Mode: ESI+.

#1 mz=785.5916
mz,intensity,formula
393.2889,43,
392.2879,191,
391.2846,358,C24H39O4+
375.2818,73,
374.2773,443,
373.2743,999,C24H37O3+
358.2843,60,
357.2773,245,
356.2673,371,
355.2636,740,C24H35O2+
338.2558,66,
337.2531,169,C24H33O+
319.2437,35,
310.2617,229,
309.2585,544,C23H33+
Annotation: Tentative composition C48H81O8+. Estimated probability 0.58. Observed at 5.7 min.

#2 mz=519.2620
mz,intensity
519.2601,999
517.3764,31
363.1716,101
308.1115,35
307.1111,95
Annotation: Tentative composition C32H36N2NaO3+. Another ion of the same compound would help confirm this. Estimated probability 0.86. Observed at 8.3 min.

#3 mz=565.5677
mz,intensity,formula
565.5677,54,precursor
327.3385,257,C20H43N2O+
311.3142,216,
310.3090,968,
310.2674,59,
309.3239,172,
300.3073,123,
299.3069,177,C18H39N2O+
283.2808,190,
282.2805,999,C18H36NO+
281.2971,322,C18H37N2+
109.1013,55,C8H13+
Annotation: Likely N-[2-(hexadecanoylamino)ethyl]octadecanamide, CCCCCCCCCCCCCCCCCC(=O)NCCNC(=O)CCCCCCCCCCCCCCC or a close isomer (C36H72N2O2, [M+H]+). Likely class: Fatty Acyls. Estimated probability 0.73. Observed at 9.7 min.
Structure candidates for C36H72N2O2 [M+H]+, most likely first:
0.73 N-[2-(hexadecanoylamino)ethyl]octadecanamide, CCCCCCCCCCCCCCCCCC(=O)NCCNC(=O)CCCCCCCCCCCCCCC
0.27 other

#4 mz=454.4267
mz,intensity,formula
437.4173,142,
436.4158,186,C28H54NO2+
409.4246,78,
408.4212,297,C27H54NO+
338.3414,34,
271.3201,174,
270.3159,999,C18H40N+
269.3040,42,
268.2990,218,C18H38N+
185.1362,64,
184.1334,431,C10H18NO2+
167.1276,100,
166.1231,721,C10H16NO+
139.1316,82,
138.1281,692,C9H16N+
121.1012,86,C9H13+
93.0708,50,C7H9+
85.1015,54,C6H13+
Annotation: Tentatively 10-(octadecylamino)-10-oxodecanoic acid, CCCCCCCCCCCCCCCCCCNC(=O)CCCCCCCCC(=O)O or a related isomer (C28H55NO3, [M+H]+). Likely class: Fatty Acyls. Estimated probability 0.69. Observed at 9.2 min.
Structure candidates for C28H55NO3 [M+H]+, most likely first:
0.69 10-(octadecylamino)-10-oxodecanoic acid, CCCCCCCCCCCCCCCCCCNC(=O)CCCCCCCCC(=O)O
0.31 other

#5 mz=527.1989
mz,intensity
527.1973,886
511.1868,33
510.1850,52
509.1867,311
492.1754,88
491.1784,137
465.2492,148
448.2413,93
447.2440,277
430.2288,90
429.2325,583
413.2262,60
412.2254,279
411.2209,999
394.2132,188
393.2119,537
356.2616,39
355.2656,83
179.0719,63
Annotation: Mass differences fit 2 H2O to 491.1784, SO3 to 447.2440. Observed at 4.8 min.

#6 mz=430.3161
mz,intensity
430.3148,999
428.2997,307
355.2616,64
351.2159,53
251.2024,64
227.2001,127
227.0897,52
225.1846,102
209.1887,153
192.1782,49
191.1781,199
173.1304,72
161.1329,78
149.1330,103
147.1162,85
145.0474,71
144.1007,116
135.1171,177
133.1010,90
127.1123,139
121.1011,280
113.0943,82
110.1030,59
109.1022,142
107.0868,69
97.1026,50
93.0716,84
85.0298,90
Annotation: Tentative composition C23H44NO6+. Observed at 4.8 min.

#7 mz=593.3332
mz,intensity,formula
468.2503,68,C26H34N3O5+
344.1739,90,
343.1659,121,C19H23N2O4+
304.1747,84,
303.1704,492,C17H23N2O3+
181.1048,127,
180.1025,999,C10H14NO2+
124.0760,65,C7H10NO+
Annotation: Tentatively Urobilinogen, CCC1=C(C)C(Cc2[nH]c(Cc3[nH]c(CC4NC(=O)C(C)=C4CC)c(C)c3CCC(=O)O)c(CCC(=O)O)c2C)NC1=O (C33H44N4O6, [M+H]+). Likely class: Tetrapyrroles and derivatives. Estimated probability 0.65. Observed at 5.4 min.
Structure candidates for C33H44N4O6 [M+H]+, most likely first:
0.65 Urobilinogen, CCC1=C(C)C(Cc2[nH]c(Cc3[nH]c(CC4NC(=O)C(C)=C4CC)c(C)c3CCC(=O)O)c(CCC(=O)O)c2C)NC1=O
0.06 CCC1=C(C)C(Cc2[nH]c(Cc3[nH]c(CC4NC(=O)C(CC)=C4C)c(C)c3CCC(=O)O)c(CCC(=O)O)c2C)NC1=O
0.29 other

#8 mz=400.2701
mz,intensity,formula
400.2696,999,precursor
398.2566,118,
213.0674,77,
197.1529,273,C12H21O2+
181.1575,142,
179.1440,125,C12H19O+
163.1484,766,C12H19+
162.1383,113,
161.1323,834,C12H17+
149.1315,102,
148.0065,74,
145.1029,71,
144.0993,203,
135.1175,168,C10H15+
133.1017,287,C10H13+
121.1018,659,C9H13+
119.0858,197,C9H11+
111.0803,87,C7H11O+
111.0441,83,C6H7O2+
109.1013,74,C8H13+
107.0864,100,C8H11+
105.0691,163,
97.0651,208,C6H9O+
95.0857,211,C7H11+
93.0709,190,C7H9+
91.0553,86,C7H7+
85.0287,256,C4H5O2+
81.0706,146,C6H9+
Annotation: Tentative composition C21H38NO6+. Estimated probability 0.75. Observed at 4.0 min.

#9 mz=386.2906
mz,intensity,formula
386.2905,999,precursor
327.2162,61,C18H31O5+
184.1778,66,
183.1747,401,C12H23O+
166.1679,67,
165.1637,379,C12H21+
145.0494,40,C6H9O4+
144.1026,239,C7H14NO2+
124.1202,32,
123.1163,198,C9H15+
110.1049,70,
109.1017,737,C8H13+
97.1015,125,C7H13+
96.0892,58,
95.0861,941,C7H11+
85.0288,127,C4H5O2+
83.0857,133,C6H11+
81.0711,214,
69.0704,33,
67.0548,61,C5H7+
Annotation: Likely formula C21H39NO5 ([M+H]+, ion C21H40NO5+). Estimated probability 0.85. Observed at 5.3 min.

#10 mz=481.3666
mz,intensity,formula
481.3662,999,precursor
441.3724,297,
424.3691,164,
423.3625,546,
247.2054,231,C17H27O+
233.1916,149,C16H25O+
229.1959,286,C17H25+
221.1899,170,C15H25O+
219.1758,149,C15H23O+
217.1962,165,C16H25+
215.1792,246,C16H23+
207.1742,128,C14H23O+
203.1796,450,C15H23+
201.1642,240,C15H21+
189.1640,244,C14H21+
177.1644,156,C13H21+
175.1491,259,C13H19+
163.1478,453,C12H19+
161.1328,187,C12H17+
149.1333,183,C11H17+
147.1160,145,
135.1164,204,C10H15+
133.1018,151,C10H13+
123.1172,156,C9H15+
121.1001,170,
109.1011,191,C8H13+
107.0860,135,C8H11+
95.0865,241,C7H11+
Annotation: Likely formula C30H50O3 ([M+Na]+, ion C30H50NaO3+). Estimated probability 0.87. Observed at 7.3 min.

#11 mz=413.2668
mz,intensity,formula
413.2660,999,precursor
411.2205,40,
392.7487,14,
357.2717,19,
355.2631,22,
251.2020,15,C16H27O2+
215.1772,17,
210.1944,16,
209.1889,45,C12H26NaO+
192.1845,22,
191.1794,162,C14H23+
149.1330,37,C11H17+
147.1210,19,
144.1015,70,
136.1199,19,
135.1169,112,C10H15+
123.1163,29,C9H15+
122.1036,16,
121.1013,143,C9H13+
111.0808,38,C7H11O+
109.1010,66,C8H13+
107.0842,46,
97.0649,14,C6H9O+
95.0854,69,C7H11+
93.0709,67,C7H9+
85.0292,48,C4H5O2+
81.0706,21,C6H9+
79.0546,27,C6H7+
Annotation: Tentatively 12-Ketolithocholic acid, CC(CCC(=O)O)C1CCC2C3CCC4CC(O)CCC4(C)C3CC(=O)C12C or a related isomer (C24H38O4, [M+Na]+). Likely class: Steroids and steroid derivatives. Estimated probability 0.65. Observed at 5.7 min.
Structure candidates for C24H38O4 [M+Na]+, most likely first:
0.46 12-Ketolithocholic acid, CC(CCC(=O)O)C1CCC2C3CCC4CC(O)CCC4(C)C3CC(=O)C12C
0.06 CC(CCC(=O)O)C1CCC2C3CC(=O)C4CC(O)CCC4(C)C3CCC12C
0.05 3a,7k-chenodeoxy-cholic-acid, CC(CCC(=O)O)C1CCC2C3C(=O)CC4CC(O)CCC4(C)C3CCC12C
0.04 7beta-Hydroxy-12-oxo-5beta-cholan-24-oic Acid, CC(CCC(=O)O)C1CCC2C3C(O)CC4CCCCC4(C)C3CC(=O)C12C
0.04 3beta-Hydroxy-11-oxo-5beta-cholan-24-oic Acid, CC(CCC(=O)O)C1CCC2C3CCC4CC(O)CCC4(C)C3C(=O)CC12C
0.35 other

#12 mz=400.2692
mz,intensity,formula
400.2688,999,precursor
398.2549,58,
325.1980,50,
255.0664,129,
239.1647,51,C14H23O3+
232.1192,63,C10H18NO5+
221.1529,53,C14H21O2+
197.1526,170,
181.1581,101,C12H21O+
179.1443,131,C12H19O+
163.1472,373,
162.1357,93,
161.1322,688,C12H17+
145.1053,66,
144.1008,174,
135.1163,93,C10H15+
133.1011,132,C10H13+
121.1020,542,C9H13+
119.0839,59,
109.1002,51,
107.0853,109,C8H11+
105.0701,140,C8H9+
97.0651,84,C6H9O+
95.0853,147,C7H11+
93.0696,126,C7H9+
85.0288,175,C4H5O2+
81.0727,59,
79.0527,52,
Annotation: Tentative composition C21H38NO6+. Estimated probability 0.75. Observed at 3.9 min.

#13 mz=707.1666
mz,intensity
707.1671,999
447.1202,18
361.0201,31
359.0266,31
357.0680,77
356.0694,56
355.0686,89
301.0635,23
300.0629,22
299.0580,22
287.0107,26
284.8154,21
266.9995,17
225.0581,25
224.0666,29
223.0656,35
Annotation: Reads as siloxane background ion. Estimated probability 0.95. Observed at 9.5 min.

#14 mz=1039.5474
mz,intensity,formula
726.4190,39,
725.4183,59,C31H65O18+
599.3987,70,
582.3820,63,
581.3790,78,
567.4038,91,
441.3712,56,C30H49O2+
425.3731,87,
424.3669,294,
423.3622,999,C30H47O+
406.3564,41,
405.3529,190,C30H45+
366.3288,35,
365.3196,102,C27H41+
321.2023,40,
305.0880,79,C12H17O9+
269.0606,35,
225.0747,49,
217.1955,93,C16H25+
215.1778,36,
205.1641,44,
203.1831,45,
175.1502,45,
163.1476,38,
147.0672,86,
145.0502,301,C6H9O4+
129.0555,63,C6H9O3+
127.0386,83,C6H7O3+
Annotation: Likely 3-Rha(1-2)Ara(1-2)GluA-22-DDMP Soyasaponenol B (NMR), CC1=C(O)C(=O)CC(OC2CC(C)(C)CC3C4=CCC5C6(C)CCC(OC7OC(C(=O)O)C(O)C(O)C7OC7OCC(O)C(O)C7OC7OC(C)C(O)C(O)C7O)C(C)(CO)C6CCC5(C)C4(C)CCC23C)O1 or a close isomer (C53H82O20, [M+H]+). Likely class: Organooxygen compounds. Estimated probability 0.79. Observed at 5.7 min.
Structure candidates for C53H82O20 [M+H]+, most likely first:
0.79 3-Rha(1-2)Ara(1-2)GluA-22-DDMP Soyasaponenol B (NMR), CC1=C(O)C(=O)CC(OC2CC(C)(C)CC3C4=CCC5C6(C)CCC(OC7OC(C(=O)O)C(O)C(O)C7OC7OCC(O)C(O)C7OC7OC(C)C(O)C(O)C7O)C(C)(CO)C6CCC5(C)C4(C)CCC23C)O1
0.21 other

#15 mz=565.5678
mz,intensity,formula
565.5661,142,precursor
563.3922,37,
562.3978,55,
328.3414,52,
327.3346,160,
312.3189,50,
311.3135,230,
310.3110,999,C20H40NO+
309.3229,153,
299.3072,156,C18H39N2O+
284.2864,49,
283.2826,253,
282.2805,916,C18H36NO+
281.2985,119,
Annotation: Tentative composition C36H73N2O2+. The call may need more than this one scan. Estimated probability 0.83. Observed at 9.7 min.
Structure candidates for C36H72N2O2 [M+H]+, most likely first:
0.11 N-[2-(hexadecanoylamino)ethyl]octadecanamide, CCCCCCCCCCCCCCCCCC(=O)NCCNC(=O)CCCCCCCCCCCCCCC
0.05 CCCCCCCCCCCCCCCC(=O)NCCN(CC)C(=O)CCCCCCCCCCCCCCC (in silico)
0.84 other

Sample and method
Sample origin: Acinonyx jubatus
Mass spectrometer: maXis
Preparation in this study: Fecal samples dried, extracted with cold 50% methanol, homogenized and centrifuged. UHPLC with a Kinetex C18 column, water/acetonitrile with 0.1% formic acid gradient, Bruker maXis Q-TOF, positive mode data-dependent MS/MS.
Treatment: beef-only diet
Extract: 50% methanol
Material: feces
Method: C18 UHPLC, maXis Q-TOF, positive mode
Project: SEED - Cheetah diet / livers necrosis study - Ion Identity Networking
